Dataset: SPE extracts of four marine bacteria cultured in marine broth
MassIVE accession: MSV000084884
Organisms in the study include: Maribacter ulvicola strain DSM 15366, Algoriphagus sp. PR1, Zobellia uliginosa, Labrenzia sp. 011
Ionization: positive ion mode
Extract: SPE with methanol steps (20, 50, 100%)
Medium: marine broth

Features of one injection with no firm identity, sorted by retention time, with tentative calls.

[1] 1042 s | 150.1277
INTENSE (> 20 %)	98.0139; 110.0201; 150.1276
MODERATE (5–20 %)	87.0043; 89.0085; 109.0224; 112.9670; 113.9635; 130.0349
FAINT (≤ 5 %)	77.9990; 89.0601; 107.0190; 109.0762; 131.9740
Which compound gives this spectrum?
Ion formula probably C10H16N+. The call may need more than this one scan. Much of the strong signal is not assigned to this ion.

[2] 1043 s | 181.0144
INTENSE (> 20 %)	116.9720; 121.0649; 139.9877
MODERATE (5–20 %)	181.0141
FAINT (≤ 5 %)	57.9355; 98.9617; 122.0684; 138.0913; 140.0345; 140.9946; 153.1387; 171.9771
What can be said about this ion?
Likely inorganic or metal-containing ion. This scan alone may not settle the call.

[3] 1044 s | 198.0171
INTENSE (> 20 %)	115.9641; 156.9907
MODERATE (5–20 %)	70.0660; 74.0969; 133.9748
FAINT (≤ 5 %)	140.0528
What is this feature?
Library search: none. No confident formula.

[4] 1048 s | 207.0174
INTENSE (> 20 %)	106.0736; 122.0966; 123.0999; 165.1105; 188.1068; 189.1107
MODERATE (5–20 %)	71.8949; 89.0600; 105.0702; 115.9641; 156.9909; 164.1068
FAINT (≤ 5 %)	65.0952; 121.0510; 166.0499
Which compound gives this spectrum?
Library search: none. No confident formula.

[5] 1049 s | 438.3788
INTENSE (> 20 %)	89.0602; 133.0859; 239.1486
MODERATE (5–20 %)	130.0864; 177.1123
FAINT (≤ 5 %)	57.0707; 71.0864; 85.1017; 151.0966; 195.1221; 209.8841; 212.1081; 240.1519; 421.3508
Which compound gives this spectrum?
Fragment formulas: 421.3508 C23H49O6+, 239.1486 C10H23O6+. Ion C23H52NO6+, likely [M+NH4]+ of C23H48O6; structure open.
Candidates for C23H48O6 [M+NH4]+, with the chance of each: 2-[2-[2-[2-(2-tridecoxyethoxy)ethoxy]ethoxy]ethoxy]ethanol, CCCCCCCCCCCCCOCCOCCOCCOCCOCCO 20% | CCCCCCCCCCCC(C)OCCOCCOCCOCCOCCO (in silico) 11% | other 69%

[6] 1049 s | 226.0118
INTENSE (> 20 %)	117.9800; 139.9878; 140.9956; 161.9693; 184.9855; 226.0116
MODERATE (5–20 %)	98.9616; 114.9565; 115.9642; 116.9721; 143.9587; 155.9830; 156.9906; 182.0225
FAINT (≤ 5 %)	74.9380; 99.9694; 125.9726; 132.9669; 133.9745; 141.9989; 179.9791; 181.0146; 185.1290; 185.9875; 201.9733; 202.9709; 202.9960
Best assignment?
Likely inorganic or metal-containing ion.

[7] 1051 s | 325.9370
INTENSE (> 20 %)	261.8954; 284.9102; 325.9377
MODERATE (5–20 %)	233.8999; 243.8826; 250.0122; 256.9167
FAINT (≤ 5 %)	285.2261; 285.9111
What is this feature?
Likely inorganic or metal-containing ion.

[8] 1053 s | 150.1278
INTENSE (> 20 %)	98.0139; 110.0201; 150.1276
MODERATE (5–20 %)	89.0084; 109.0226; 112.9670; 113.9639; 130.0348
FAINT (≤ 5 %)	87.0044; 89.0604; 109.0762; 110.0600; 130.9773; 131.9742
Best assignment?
Ion formula probably C10H16N+. The call may need more than this one scan. Much of the strong signal is not assigned to this ion.
